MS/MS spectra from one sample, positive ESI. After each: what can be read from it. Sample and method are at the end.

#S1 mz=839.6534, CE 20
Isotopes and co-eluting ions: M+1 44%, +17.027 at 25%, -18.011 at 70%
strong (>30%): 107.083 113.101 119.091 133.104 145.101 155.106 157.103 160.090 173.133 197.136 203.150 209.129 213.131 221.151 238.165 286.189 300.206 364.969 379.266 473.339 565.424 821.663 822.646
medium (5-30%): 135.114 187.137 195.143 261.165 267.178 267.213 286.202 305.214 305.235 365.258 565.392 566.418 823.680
Small ions: 173.133 C13H17+, 145.101 C11H13+. Eluted at 391 s.

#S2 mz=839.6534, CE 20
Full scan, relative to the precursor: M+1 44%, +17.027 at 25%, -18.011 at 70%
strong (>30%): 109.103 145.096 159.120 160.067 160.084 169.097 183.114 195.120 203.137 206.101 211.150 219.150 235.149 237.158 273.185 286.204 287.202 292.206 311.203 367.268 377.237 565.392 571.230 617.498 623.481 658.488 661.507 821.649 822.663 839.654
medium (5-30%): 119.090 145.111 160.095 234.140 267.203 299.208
Precursor loses H2O to 821.649. Small ions: 145.096 C6H13N2O2+. Eluted at 391 s.

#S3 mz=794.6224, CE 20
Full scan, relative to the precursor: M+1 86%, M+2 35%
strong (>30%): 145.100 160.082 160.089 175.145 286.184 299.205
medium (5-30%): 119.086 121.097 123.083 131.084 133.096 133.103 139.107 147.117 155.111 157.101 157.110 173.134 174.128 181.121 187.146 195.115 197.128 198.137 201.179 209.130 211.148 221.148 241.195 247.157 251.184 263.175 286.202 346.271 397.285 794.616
Small ions: 174.128 C12H16N+, 173.134 C13H17+, 147.117 C11H15+, 133.096 C5H13N2O2+, 119.086 C9H11+. Eluted at 400 s.

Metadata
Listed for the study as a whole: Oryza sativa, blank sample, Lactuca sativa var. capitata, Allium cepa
Acquired on: Waters Xevo G2 Q-Tof
This injection: tissue: fruit storage parenchyma(fruit flesh); organism: Cucurbita maxima
Dataset: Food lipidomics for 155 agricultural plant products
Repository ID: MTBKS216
